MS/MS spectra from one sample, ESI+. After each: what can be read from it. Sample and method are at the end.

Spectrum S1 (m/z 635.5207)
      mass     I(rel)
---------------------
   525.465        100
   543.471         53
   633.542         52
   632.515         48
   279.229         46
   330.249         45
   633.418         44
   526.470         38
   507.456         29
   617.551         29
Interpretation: The ion is C39H71O6+. This scan alone may not settle the call. Retention 760 s.

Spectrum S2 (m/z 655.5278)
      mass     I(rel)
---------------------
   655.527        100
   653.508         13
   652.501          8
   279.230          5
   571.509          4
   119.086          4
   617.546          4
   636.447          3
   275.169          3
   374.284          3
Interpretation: Fragments with one fitting formula: 119.086 C9H11+. No formula scored well. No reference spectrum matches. Retention 758 s.

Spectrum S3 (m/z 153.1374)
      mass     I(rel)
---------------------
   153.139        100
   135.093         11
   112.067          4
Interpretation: Ion formula probably C9H17N2+. This scan alone may not settle the call. Retention 778 s.

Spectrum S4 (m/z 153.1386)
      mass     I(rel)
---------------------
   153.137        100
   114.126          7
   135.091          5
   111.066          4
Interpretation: The ion is C9H17N2+. This scan alone may not settle the call. Retention 784 s.

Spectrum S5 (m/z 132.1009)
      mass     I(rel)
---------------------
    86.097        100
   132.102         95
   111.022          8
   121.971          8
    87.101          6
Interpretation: Likely Leucine, CC(C)CC(N)C(=O)O or a close isomer (C6H13NO2, [M+H]+). Retention 762 s.
Annotated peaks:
- 132.102 C6H14NO2+ precursor
- 86.097 C5H12N+ (loss of CH2O2)
Ranked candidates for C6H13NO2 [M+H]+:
- Leucine, CC(C)CC(N)C(=O)O, p=0.72
- Isoleucine, CCC(C)C(N)C(=O)O, p=0.05
- other, p=0.23

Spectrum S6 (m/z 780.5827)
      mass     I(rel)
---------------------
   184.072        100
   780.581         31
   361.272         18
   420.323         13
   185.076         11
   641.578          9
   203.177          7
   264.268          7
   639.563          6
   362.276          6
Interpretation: Ion formula probably C45H83NO7P+. Retention 772 s.
Annotated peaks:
- 780.581 C45H83NO7P+ precursor
- 361.272 C23H37O3+
- 264.268 C18H34N+
- 203.177 C15H23+
- 184.072 C5H15NO4P+

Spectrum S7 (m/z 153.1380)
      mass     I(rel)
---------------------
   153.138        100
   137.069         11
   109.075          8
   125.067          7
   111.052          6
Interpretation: Ion formula probably C9H17N2+. This scan alone may not settle the call. Retention 783 s.

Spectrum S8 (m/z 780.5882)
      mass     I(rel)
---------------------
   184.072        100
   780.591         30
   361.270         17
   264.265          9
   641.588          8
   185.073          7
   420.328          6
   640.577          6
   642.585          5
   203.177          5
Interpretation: Ion formula probably C45H83NO7P+. Retention 771 s.
Annotated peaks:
- 780.591 C45H83NO7P+ precursor
- 641.588 C43H77O3+
- 640.577 C39H79NO3P+
- 361.270 C23H37O3+
- 264.265 C18H34N+
- 203.177 C15H23+
- 184.072 C5H15NO4P+

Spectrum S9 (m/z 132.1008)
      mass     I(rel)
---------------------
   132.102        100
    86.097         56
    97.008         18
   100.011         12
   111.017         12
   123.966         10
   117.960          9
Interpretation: The ion is C6H14NO2+. This scan alone may not settle the call. Retention 764 s.

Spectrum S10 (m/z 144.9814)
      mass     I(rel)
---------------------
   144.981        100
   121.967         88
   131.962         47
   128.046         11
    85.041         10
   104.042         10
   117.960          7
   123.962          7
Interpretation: Reads as inorganic or metal-containing ion. Retention 760 s.

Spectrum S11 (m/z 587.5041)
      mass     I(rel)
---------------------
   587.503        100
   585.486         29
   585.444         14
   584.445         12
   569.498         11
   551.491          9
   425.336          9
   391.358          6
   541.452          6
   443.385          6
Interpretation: Ion formula probably C38H67O4+. This scan alone may not settle the call. Retention 763 s.

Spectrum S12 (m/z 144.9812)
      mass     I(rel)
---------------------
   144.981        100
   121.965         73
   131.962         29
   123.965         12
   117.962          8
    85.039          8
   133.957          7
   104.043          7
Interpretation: Reads as inorganic or metal-containing ion. Retention 759 s.

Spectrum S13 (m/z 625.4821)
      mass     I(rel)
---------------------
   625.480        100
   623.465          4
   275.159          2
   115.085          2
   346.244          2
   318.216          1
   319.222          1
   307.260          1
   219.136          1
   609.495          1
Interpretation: Ion formula probably C40H65O5+. This scan alone may not settle the call. Retention 766 s.

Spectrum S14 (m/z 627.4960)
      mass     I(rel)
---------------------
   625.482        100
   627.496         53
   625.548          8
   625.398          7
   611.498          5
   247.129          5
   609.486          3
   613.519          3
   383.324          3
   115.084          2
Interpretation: Ion formula probably C38H68NaO5+. Retention 774 s.

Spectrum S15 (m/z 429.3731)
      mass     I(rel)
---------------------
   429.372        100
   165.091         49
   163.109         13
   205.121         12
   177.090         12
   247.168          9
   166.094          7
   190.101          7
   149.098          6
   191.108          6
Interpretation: The ion is C29H49O2+. This scan alone may not settle the call. Retention 766 s.
Annotated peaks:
- 429.372 C29H49O2+ precursor
- 247.168 C16H23O2+
- 205.121 C13H17O2+
- 177.090 C11H13O2+
- 165.091 C10H13O2+

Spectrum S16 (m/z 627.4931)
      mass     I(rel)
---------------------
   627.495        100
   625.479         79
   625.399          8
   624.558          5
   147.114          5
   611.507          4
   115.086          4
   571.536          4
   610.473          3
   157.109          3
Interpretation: Ion formula probably C40H67O5+. This scan alone may not settle the call. Retention 781 s.

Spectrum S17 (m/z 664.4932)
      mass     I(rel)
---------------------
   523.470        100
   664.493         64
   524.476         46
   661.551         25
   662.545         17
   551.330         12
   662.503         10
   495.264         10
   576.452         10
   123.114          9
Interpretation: Ion formula probably C35H71NO8P+. Retention 775 s.
Annotated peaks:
- 664.493 C35H71NO8P+ precursor
- 523.470 C33H63O4+

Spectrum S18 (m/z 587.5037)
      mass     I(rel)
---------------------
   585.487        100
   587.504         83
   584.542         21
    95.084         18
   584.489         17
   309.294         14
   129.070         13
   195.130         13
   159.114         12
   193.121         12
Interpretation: Ion formula probably C38H67O4+. This scan alone may not settle the call. Retention 768 s.

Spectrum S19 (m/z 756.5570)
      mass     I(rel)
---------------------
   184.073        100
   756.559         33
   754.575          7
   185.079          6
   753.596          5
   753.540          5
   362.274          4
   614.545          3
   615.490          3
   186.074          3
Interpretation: C42H79NO8P+; most likely C42H78NO8P as [M+H]+. No structure assigned. Retention 780 s.

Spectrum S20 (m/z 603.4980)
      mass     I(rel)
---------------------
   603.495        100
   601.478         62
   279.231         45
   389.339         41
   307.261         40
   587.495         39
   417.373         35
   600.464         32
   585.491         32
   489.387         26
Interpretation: Ion formula probably C38H67O5+. Retention 762 s.

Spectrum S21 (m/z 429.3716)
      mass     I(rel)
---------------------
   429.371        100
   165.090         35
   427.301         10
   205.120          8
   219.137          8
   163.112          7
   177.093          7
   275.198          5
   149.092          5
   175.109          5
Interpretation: Ion formula probably C29H49O2+. Retention 775 s.
Annotated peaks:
- 429.371 C29H49O2+ precursor
- 275.198 C18H27O2+
- 219.137 C14H19O2+
- 205.120 C13H17O2+
- 165.090 C10H13O2+
- 163.112 C11H15O+

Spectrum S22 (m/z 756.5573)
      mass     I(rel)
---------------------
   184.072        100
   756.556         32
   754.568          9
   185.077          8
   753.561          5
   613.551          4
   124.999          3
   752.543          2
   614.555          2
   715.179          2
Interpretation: C42H79NO8P+; most likely C42H78NO8P as [M+H]+. No structure assigned. Class: Glycerophospholipids. This scan alone may not settle the call. Retention 784 s.
Annotated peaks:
- 756.556 C42H79NO8P+ precursor
- 613.551 C41H73O3+
- 184.072 C5H15NO4P+

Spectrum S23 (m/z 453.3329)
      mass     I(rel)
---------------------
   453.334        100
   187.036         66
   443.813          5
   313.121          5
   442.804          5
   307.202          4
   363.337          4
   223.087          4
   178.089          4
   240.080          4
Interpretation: Ion formula probably C30H45O3+. This scan alone may not settle the call. Retention 777 s.

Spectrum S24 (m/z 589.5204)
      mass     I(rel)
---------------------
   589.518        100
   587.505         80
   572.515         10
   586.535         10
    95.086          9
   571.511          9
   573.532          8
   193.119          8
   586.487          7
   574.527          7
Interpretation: Ion formula probably C38H69O4+. This scan alone may not settle the call. Retention 779 s.

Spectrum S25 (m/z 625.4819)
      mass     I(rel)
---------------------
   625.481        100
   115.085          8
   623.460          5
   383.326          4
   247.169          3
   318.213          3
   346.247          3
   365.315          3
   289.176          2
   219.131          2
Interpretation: Ion formula probably C40H65O5+. This scan alone may not settle the call. Retention 759 s.

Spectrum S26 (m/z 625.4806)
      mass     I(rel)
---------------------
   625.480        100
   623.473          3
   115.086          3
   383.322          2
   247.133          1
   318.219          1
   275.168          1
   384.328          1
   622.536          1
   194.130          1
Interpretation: Ion formula probably C40H65O5+. This scan alone may not settle the call. Retention 767 s.

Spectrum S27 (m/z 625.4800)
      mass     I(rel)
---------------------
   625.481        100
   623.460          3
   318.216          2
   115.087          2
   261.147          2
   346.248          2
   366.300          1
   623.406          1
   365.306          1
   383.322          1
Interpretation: Ion formula probably C40H65O5+. This scan alone may not settle the call. Retention 768 s.

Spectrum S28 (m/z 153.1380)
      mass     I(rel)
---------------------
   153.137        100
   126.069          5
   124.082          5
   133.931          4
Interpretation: Ion formula probably C9H17N2+. This scan alone may not settle the call. Retention 774 s.

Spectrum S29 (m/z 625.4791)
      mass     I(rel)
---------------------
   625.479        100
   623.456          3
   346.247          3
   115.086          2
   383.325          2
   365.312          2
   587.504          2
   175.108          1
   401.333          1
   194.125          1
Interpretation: Ion formula probably C40H65O5+. This scan alone may not settle the call. Retention 764 s.

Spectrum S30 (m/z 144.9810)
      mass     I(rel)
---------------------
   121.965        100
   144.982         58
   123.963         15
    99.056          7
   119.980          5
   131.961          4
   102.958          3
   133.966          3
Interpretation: Reads as inorganic or metal-containing ion. Retention 762 s.

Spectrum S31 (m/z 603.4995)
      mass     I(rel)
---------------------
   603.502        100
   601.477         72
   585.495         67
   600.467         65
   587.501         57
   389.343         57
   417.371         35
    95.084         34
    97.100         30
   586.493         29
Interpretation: Ion formula probably C38H67O5+. This scan alone may not settle the call. Retention 763 s.

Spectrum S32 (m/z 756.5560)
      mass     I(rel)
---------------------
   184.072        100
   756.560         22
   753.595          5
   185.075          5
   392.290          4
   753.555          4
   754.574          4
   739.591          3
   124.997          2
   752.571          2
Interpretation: C42H79NO8P+; most likely C42H78NO8P as [M+H]+. No structure assigned. This scan alone may not settle the call. Retention 783 s.
Annotated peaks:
- 756.560 C42H79NO8P+ precursor
- 184.072 C5H15NO4P+

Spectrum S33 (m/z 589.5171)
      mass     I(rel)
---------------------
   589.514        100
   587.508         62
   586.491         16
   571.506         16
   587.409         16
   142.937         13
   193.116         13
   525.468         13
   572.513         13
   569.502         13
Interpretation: Ion formula probably C38H69O4+. This scan alone may not settle the call. Retention 781 s.

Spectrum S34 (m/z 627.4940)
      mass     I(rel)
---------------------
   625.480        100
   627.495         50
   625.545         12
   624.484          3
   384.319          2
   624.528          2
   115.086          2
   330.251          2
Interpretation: Ion formula probably C40H67O5+. This scan alone may not settle the call. Retention 773 s.

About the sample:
Species: Mus musculus
Mass spectrometer: maXis
Preparation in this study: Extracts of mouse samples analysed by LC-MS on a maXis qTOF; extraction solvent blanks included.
Model: MUP-uPA
Genotype: wild type
Data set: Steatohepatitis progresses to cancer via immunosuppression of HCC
Keywords: HCC, NAFLD, NASH
MassIVE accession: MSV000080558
